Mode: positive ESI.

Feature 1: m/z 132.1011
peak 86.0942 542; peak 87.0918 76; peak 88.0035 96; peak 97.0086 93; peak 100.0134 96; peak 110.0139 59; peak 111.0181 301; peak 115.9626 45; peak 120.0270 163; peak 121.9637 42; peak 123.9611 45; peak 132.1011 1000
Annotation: Composition C6H14NO2+; not identified further. This scan alone may not settle the call. Elutes at 656 s.

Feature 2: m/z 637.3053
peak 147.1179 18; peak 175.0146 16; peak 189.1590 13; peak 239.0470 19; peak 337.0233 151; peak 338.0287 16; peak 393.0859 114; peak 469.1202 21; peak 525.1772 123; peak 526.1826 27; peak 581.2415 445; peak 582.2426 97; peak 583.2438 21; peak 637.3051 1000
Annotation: Best ion formula, uncertain: C33H51O8P2+. Confidence 0.58. Elutes at 646 s.
Chance of each structure for C33H50O8P2 [M+H]+: CC(C)(C)c1ccc(OP2(=O)OCC3(CO2)COP(=O)(Oc2ccc(C(C)(C)C)cc2C(C)(C)C)OC3)c(C(C)(C)C)c1: 31%; none of these: 69%
Peaks: 393.0859: C15H23O8P2+; 525.1772: C25H35O8P2+; 581.2415: C29H43O8P2+; 637.3051: precursor

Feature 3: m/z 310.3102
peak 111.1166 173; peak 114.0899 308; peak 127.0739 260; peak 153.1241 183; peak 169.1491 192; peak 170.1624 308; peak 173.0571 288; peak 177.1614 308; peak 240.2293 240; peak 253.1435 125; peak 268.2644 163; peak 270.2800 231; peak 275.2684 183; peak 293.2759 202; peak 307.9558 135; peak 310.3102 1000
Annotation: Best ion formula, uncertain: C20H40NO+. Elutes at 669 s.

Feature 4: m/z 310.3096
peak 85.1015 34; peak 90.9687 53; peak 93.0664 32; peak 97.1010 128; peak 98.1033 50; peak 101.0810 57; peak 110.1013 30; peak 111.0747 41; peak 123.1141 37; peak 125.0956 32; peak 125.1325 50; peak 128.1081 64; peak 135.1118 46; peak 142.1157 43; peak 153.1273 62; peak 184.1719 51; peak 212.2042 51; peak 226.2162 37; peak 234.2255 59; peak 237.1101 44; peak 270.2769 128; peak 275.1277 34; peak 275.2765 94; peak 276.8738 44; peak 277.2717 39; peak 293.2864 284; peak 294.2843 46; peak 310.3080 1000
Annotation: C20H40NO+; most likely C20H39NO as [M+H]+. No structure assigned. Elutes at 667 s.

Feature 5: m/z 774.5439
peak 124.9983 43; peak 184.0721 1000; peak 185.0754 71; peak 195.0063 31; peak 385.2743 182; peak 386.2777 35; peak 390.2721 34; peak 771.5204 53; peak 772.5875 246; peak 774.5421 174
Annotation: Best ion formula, uncertain: C45H77NO7P+. Class: Glycerophospholipids. Confidence 0.80. Elutes at 668 s.
Peaks: 124.9983: C2H6O4P+; 184.0721: C5H15NO4P+; 385.2743: C28H35N+•; 774.5421: precursor

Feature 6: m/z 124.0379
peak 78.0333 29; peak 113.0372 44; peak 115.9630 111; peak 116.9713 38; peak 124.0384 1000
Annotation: Best ion formula, uncertain: C6H6NO2+. Elutes at 644 s.

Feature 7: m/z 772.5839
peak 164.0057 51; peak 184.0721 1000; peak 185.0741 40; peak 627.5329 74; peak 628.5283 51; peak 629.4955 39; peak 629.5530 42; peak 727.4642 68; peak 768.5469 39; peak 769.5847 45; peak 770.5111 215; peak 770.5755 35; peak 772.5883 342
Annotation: C43H83NO8P+; most likely C43H82NO8P as [M+H]+. No structure assigned. Class: Glycerophospholipids. Confidence 0.99. Elutes at 653 s.
Peaks: 184.0721: C5H15NO4P+; 627.5329: C41H71O4+; 628.5283: C40H70NO4+; 772.5883: precursor

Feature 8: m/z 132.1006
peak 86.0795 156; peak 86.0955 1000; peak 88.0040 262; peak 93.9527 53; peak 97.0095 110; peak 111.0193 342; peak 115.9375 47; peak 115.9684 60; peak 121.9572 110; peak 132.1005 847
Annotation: Precursor loses CH2O2 to 86.0955. Elutes at 655 s.

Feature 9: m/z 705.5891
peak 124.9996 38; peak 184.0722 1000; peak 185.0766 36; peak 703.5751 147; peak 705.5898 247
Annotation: Composition C39H82N2O6P+; not identified further. Confidence 1.00. Elutes at 655 s.
Peaks: 184.0722: C5H15NO4P+; 705.5898: precursor

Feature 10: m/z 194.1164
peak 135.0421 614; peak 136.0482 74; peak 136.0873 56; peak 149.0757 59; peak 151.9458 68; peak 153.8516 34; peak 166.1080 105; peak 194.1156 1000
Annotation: Best ion formula, uncertain: C11H16NO2+. This scan alone may not settle the call. Elutes at 643 s.

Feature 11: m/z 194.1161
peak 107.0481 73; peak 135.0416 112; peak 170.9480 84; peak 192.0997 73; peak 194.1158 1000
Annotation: Best ion formula, uncertain: C11H16NO2+. This scan alone may not settle the call. Elutes at 646 s.

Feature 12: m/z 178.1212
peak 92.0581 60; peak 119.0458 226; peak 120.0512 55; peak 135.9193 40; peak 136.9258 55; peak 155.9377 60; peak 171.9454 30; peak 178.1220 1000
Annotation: Best ion formula, uncertain: C11H16NO+. This scan alone may not settle the call. Elutes at 641 s.

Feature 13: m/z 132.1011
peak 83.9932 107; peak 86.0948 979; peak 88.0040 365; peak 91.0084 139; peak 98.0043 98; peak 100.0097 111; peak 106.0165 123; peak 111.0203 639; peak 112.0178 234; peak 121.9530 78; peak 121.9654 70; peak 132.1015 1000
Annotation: Composition C6H14NO2+; not identified further. Elutes at 654 s.

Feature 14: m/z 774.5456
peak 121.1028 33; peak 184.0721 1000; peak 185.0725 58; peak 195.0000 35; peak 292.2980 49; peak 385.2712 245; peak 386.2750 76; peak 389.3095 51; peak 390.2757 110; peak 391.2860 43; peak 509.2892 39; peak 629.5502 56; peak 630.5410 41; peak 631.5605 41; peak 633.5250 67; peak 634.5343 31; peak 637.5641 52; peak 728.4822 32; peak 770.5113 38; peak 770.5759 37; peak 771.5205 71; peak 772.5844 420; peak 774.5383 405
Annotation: Best ion formula, uncertain: C45H77NO7P+. Confidence 0.80. Elutes at 670 s.
Peaks: 184.0721: C5H15NO4P+; 292.2980: C20H38N+; 630.5410: C40H72NO4+; 631.5605: C41H75O4+; 774.5383: precursor

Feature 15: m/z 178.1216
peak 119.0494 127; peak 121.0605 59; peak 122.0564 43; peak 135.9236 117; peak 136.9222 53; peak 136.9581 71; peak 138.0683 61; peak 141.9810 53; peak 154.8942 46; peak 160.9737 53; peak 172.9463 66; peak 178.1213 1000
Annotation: Best ion formula, uncertain: C11H16NO+. This scan alone may not settle the call. Elutes at 643 s.

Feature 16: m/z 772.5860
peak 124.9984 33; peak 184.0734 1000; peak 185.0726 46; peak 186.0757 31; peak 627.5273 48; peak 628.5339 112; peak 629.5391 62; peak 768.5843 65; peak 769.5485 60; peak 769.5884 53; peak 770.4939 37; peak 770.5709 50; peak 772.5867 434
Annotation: Composition C43H83NO8P+; not identified further. This scan alone may not settle the call. Elutes at 641 s.

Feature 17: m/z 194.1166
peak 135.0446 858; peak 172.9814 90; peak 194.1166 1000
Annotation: Best ion formula, uncertain: C11H16NO2+. This scan alone may not settle the call. Elutes at 645 s.

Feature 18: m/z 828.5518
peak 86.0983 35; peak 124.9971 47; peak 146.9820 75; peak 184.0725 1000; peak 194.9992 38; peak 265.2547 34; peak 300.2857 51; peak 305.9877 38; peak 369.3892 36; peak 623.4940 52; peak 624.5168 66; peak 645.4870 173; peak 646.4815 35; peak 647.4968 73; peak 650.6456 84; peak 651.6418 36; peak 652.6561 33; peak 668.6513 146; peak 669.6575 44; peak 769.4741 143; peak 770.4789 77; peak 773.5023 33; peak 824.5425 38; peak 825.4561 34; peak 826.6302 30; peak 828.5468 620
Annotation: Best ion formula, uncertain: C46H80NNaO8P+. Confidence 0.89. Elutes at 666 s.
Peaks: 645.4870: C43H65O4+; 769.4741: C43H71NaO8P+; 828.5468: precursor

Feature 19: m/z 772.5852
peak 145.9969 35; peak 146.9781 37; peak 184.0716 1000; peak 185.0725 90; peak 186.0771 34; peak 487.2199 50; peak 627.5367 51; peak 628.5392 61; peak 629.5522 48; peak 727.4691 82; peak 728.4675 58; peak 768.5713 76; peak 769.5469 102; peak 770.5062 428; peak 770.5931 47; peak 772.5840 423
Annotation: Best ion formula, uncertain: C43H83NO8P+. Elutes at 652 s.
Peaks: 184.0716: C5H15NO4P+; 628.5392: C37H75NO4P+; 772.5840: precursor

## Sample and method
Species: Mus musculus
Acquired on: Bruker impact HD (Q-TOF)
Study design: Untargeted metabolomics of maternal and fetal samples from mice at embryonic day 15.5 in a maternal immune stimulation (MIA) pregnancy model.
This injection: time: embryonic day 15.5
Study: Maternal and fetal metabolites during MIA (mosue) E15.5
